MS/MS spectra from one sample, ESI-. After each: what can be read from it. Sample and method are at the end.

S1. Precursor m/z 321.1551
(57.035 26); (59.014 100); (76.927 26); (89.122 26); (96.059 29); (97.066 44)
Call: Tentative composition C14H25O8-. A better scan would help confirm this. RT = 408 s Collision energy 30.

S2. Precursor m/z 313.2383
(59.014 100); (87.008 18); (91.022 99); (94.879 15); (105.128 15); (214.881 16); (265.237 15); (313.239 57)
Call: Ion formula C18H33O4-; adduct and structure open. A better scan would help confirm this. The spectrum may be mixed. RT = 409 s Collision energy 30.

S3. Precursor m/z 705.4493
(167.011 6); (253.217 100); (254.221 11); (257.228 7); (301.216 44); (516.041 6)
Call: [M-H]- of C40H67O8P; a weak lead is CCC=CCC=CCC=CCC=CCC=CCCCC(=O)OC(COC(=O)CCCCCCCC=CCCCCCC)COP(=O)(O)OC or something close to it. Class: Glycerophospholipids. RT = 409 s Collision energy 30.
Structure candidates for C40H67O8P [M-H]-, most likely first: 53% CCC=CCC=CCC=CCC=CCC=CCCCC(=O)OC(COC(=O)CCCCCCCC=CCCCCCC)COP(=O)(O)OC; 3% CCC=CCC=CCC=CCC=CCC=CCCCC(=O)OCC(COP(=O)(O)OC)OC(=O)CCCCCCCC=CCCCCCC (in silico); 44% none of these

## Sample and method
Source: Caenorhabditis elegans
MS platform: Thermo Orbitrap ID-X Tribrid
Study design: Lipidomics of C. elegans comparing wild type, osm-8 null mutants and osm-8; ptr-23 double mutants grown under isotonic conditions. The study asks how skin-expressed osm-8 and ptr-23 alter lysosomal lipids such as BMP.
Run details: method: negative mode lipidomics, C18; material: whole worms (day 1 adults); genotype: osm-8(dr170) ptr-23(dr180) double mutant; time: day 1 adult; medium: NGM plates with OP50, 51 mM NaCl
Project: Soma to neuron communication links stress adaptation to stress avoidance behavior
